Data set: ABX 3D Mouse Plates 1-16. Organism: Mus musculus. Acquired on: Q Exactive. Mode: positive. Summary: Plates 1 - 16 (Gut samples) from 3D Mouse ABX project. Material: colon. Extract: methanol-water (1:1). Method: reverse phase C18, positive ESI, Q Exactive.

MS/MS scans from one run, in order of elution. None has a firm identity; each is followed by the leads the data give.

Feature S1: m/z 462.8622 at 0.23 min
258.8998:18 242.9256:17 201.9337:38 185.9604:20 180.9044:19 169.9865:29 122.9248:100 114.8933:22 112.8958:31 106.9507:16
Likely inorganic or metal-containing ion. Estimated probability 0.80.

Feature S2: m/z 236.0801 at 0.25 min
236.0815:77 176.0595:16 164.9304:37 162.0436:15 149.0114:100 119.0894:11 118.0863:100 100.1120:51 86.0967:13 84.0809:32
Losses from the precursor: C2H4O2 to 176.0595. By mass alone: 118.0863 C5H12NO2+, 100.1120 C6H14N+, 86.0967 C5H12N+, 84.0809 C5H10N+.

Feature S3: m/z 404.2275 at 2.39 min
404.2273:100[precursor] 305.1570:2 259.1170:1[C11H16N4NaO2+ (loss of C7H15NO2)] 242.0907:11[C11H13N3NaO2+ (loss of C7H18N2O2)] 231.1227:1[C10H16N4NaO+ (loss of C8H15NO3)] 188.0432:12[C7H7N3NaO2+] 187.1071:1[C8H15N2O3+] 146.1178:2[C7H16NO2+] 144.0534:1[C6H7N3Na+] 86.0968:1[C5H12N+]
Best ion formula, uncertain: C18H31N5NaO4+. Estimated probability 0.72.
Structure candidates for C18H31N5O4 [M+Na]+, most likely first: CC(C)CC(N)C(=O)NC(Cc1cnc[nH]1)C(=O)NC(CC(C)C)C(=O)O: 11%; CCC(C)C(NC(=O)C(Cc1cnc[nH]1)NC(=O)C(N)CC(C)C)C(=O)O: 8%; CCC(C)C(N)C(=O)NC(Cc1cnc[nH]1)C(=O)NC(C(=O)O)C(C)CC: 6%; CCC(C)C(N)C(=O)NC(Cc1cnc[nH]1)C(=O)NC(CC(C)C)C(=O)O: 3%; COC(=O)C(CC(C)C)NC(=O)C(Cc1cnc[nH]1)NC(=O)C(N)C(C)C (in silico): 3%; other: 69%

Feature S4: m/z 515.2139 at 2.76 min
350.1372:6 263.1028:25[C13H15N2O4+] 253.1187:38[C12H17N2O4+] 235.1080:29[C12H15N2O3+] 217.0970:20[C12H13N2O2+] 166.0867:39[C9H12NO2+] 120.0809:100[C8H10N+] 84.0810:5[C5H10N+] 70.0657:6[C4H8N+] 60.0448:6[C2H6NO+]
Likely formula C25H30N4O8 ([M+H]+, ion C25H31N4O8+). Class: Polypeptides. Estimated probability 0.90.
Structure candidates for C25H30N4O8 [M+H]+, most likely first: NC(Cc1ccccc1)C(=O)NC(CC(=O)O)C(=O)NC(CO)C(=O)NC(Cc1ccccc1)C(=O)O (in silico): 20%; other: 80%

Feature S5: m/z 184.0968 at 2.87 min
184.0971:7[precursor] 152.0709:100[C8H10NO2+ (loss of CH4O)] 124.0759:8[C7H10NO+ (loss of C2H4O2)] 120.0445:54[C7H6NO+ (loss of C2H8O2)] 115.9644:5 114.9157:4 113.9634:5 92.0498:18[C6H6N+ (loss of C3H8O3)] 84.9599:30 56.9653:5
Likely formula C9H13NO3 ([M+H]+, ion C9H14NO3+). Estimated probability 0.89.

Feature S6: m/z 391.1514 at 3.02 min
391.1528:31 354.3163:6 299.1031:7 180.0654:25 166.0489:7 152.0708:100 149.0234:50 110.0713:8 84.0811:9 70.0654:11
By mass alone: 152.0708 C8H10NO2+, 110.0713 C5H8N3+, 84.0811 C5H10N+, 70.0654 C4H8N+. Formula candidates: C20H19N6O3+ (86% of fragment height).

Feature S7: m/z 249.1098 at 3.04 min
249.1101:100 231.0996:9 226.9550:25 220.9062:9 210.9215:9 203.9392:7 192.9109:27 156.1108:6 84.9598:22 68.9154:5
Composition C12H18NaO4+; not identified further. This ion alone may not settle the call.

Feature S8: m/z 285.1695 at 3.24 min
285.1693:47[precursor] 211.1330:46[C12H19O3+ (loss of C3H6O2)] 193.1225:81[C12H17O2+ (loss of C3H8O3)] 147.1171:47[C11H15+ (loss of C4H10O5)] 119.0857:50[C9H11+ (loss of C6H14O5)] 91.0543:48[C7H7+ (loss of C8H18O5)] 85.0285:90[C4H5O2+] 83.0857:51[C6H11+] 81.0339:100[C5H5O+] 67.0547:51[C5H7+]
Likely formula C15H24O5 ([M+H]+, ion C15H25O5+). Class: Fatty Acyls. Estimated probability 0.72.
Structure candidates for C15H24O5 [M+H]+, most likely first: O=C(CCCCCCCc1ccco1)OCC(O)CO (in silico): 11%; CCC=CCC1C(=O)CCC1CC(=O)OCC(O)CO: 10%; other: 79%

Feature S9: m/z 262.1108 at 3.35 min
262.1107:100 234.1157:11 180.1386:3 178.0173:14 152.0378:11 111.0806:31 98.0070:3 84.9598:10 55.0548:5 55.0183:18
Losses from the precursor: CO to 234.1157. Formula candidates: C11H20NO4S+ (69% of fragment height). Assuming C11H20NO4S+: main product ions: 234.1157 C10H20NO3S+, 180.1386 C11H18NO+, 178.0173 C5H8NO4S+, 152.0378 C4H10NO3S+, 111.0806 C7H11O+, 98.0070 C4H4NS+, 55.0548 C4H7+, 55.0183 C3H3O+.

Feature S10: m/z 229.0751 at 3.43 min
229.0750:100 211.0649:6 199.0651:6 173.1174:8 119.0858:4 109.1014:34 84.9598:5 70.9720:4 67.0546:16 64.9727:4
Losses from the precursor: H2O to 211.0649, CH2O to 199.0651. By mass alone: 119.0858 C9H11+, 109.1014 C8H13+, 67.0546 C5H7+. Formula candidates: C8H13N4O2S+ (57% of fragment height).

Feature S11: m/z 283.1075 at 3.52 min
283.1093:14[precursor] 241.0970:100[C14H13N2O2+ (loss of C2H2O)] 237.1980:11 227.1277:47 226.0741:38[C13H10N2O2+•] 163.1122:50 145.1013:28 135.1170:32 83.0493:12[C5H7O+] 82.0653:14[C5H8N+]
Best ion formula, uncertain: C16H15N2O3+. Estimated probability 0.66.

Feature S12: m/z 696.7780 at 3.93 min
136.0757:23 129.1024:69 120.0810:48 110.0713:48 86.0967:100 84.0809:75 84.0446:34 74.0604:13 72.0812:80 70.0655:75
By mass alone: 136.0757 C8H10NO+, 129.1024 C6H13N2O+, 120.0810 C8H10N+, 110.0713 C5H8N3+, 86.0967 C5H12N+, 84.0809 C5H10N+, 84.0446 C4H6NO+, 74.0604 C3H8NO+, 72.0812 C4H10N+, 70.0655 C4H8N+.

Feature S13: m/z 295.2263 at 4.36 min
295.2269:79[precursor] 277.2162:100[C18H29O2+ (loss of H2O)] 151.1119:31[C10H15O+ (loss of C8H16O2)] 111.0805:41[C7H11O+ (loss of C11H20O2)] 109.1013:31[C8H13+ (loss of C10H18O3)] 107.0855:31[C8H11+ (loss of C10H20O3)] 95.0856:41[C7H11+] 93.0699:43[C7H9+] 81.0701:45[C6H9+] 67.0546:43[C5H7+]
Likely formula C18H30O3 ([M+H]+, ion C18H31O3+). Class: Fatty Acyls. Estimated probability 0.96.

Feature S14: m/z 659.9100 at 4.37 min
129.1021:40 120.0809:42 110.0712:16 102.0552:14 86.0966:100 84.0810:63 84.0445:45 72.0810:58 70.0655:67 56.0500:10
By mass alone: 129.1021 C6H13N2O+, 120.0809 C8H10N+, 110.0712 C5H8N3+, 102.0552 C4H8NO2+, 86.0966 C5H12N+, 84.0810 C5H10N+, 84.0445 C4H6NO+, 72.0810 C4H10N+, 70.0655 C4H8N+, 56.0500 C3H6N+.

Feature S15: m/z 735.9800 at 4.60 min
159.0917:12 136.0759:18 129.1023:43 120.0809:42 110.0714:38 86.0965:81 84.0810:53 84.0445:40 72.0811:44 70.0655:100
By mass alone: 159.0917 C10H11N2+, 136.0759 C8H10NO+, 129.1023 C6H13N2O+, 120.0809 C8H10N+, 110.0714 C5H8N3+, 86.0965 C5H12N+, 84.0810 C5H10N+, 84.0445 C4H6NO+, 72.0811 C4H10N+, 70.0655 C4H8N+.
